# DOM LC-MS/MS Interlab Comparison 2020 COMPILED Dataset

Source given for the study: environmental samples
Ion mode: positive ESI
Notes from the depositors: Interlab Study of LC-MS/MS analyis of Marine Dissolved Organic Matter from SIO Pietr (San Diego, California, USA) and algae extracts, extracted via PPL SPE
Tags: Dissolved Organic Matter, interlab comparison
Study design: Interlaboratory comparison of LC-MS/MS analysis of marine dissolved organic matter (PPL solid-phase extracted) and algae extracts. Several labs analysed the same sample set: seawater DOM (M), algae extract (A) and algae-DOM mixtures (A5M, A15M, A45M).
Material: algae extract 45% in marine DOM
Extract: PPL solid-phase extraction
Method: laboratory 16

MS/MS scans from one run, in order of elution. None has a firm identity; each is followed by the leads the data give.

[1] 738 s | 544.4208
71.085 <249> "C5H11+", 81.070 <247> "C6H9+", 83.085 <228> "C6H11+", 95.085 <238> "C7H11+", 99.080 <318> "C6H11O+", 109.101 <302> "C8H13+", 125.096 <229> "C8H13O+", 277.216 <999> "C18H29O2+", 291.232 <264> "C19H31O2+", 309.242 <683> "C19H33O3+"
-> Best ion formula, uncertain: C30H58NO7+.

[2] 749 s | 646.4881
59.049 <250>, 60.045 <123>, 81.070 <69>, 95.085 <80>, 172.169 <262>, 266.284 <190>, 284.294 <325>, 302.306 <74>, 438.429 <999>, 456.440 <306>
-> Ranked ion formulas (unconfirmed): C35H68NO9+ 0.74. If C35H68NO9+: main product ions: 456.440 C28H58NO3+, 438.429 C28H56NO2+, 302.306 C18H40NO2+, 284.294 C18H38NO+, 266.284 C18H36N+, 172.169 C10H22NO+, 95.085 C7H11+, 81.070 C6H9+, 59.049 C3H7O+.

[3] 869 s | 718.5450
59.049 <46> "C3H7O+", 60.044 <124> "C2H6NO+", 81.070 <56> "C6H9+", 95.085 <67> "C7H11+", 244.226 <106> "C14H30NO2+", 266.283 <217> "C18H36N+", 284.294 <246> "C18H38NO+", 492.476 <81> "C32H62NO2+", 510.487 <999> "C32H64NO3+", 528.497 <235> "C32H66NO4+"
-> Likely formula C39H75NO10 ([M+H]+, ion C39H76NO10+). Class: Sphingolipids.
Ranked candidates for C39H75NO10 [M+H]+: 16% CCCCCCCCCCCCCCCC(O)C(COC1OC(C(=O)OC)C(O)C(O)C1O)NC(=O)C(O)CCCCCCCCCCCC; 84% none of these

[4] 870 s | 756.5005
57.034 <114> "C3H5O+", 59.049 <528> "C3H7O+", 87.044 <70> "C4H7O2+", 89.060 <53>, 99.080 <41> "C6H11O+", 115.075 <53> "C6H11O2+", 117.091 <111> "C6H13O2+", 133.086 <22>, 175.132 <46> "C9H19O3+", 756.500 <999> "precursor"
-> Likely formula C39H75NO10 ([M+K]+, ion C39H75KNO10+). This ion alone may not settle the call.

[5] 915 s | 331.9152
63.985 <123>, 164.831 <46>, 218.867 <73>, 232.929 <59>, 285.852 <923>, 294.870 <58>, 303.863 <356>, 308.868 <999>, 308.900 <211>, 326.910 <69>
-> Likely inorganic or metal-containing ion.

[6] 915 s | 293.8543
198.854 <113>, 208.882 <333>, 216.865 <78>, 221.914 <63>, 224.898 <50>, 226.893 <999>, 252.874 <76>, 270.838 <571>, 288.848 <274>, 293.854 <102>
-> Likely inorganic or metal-containing ion.

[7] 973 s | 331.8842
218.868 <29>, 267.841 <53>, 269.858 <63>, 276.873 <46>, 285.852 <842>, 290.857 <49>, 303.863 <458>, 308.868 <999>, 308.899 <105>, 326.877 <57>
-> Likely inorganic or metal-containing ion.
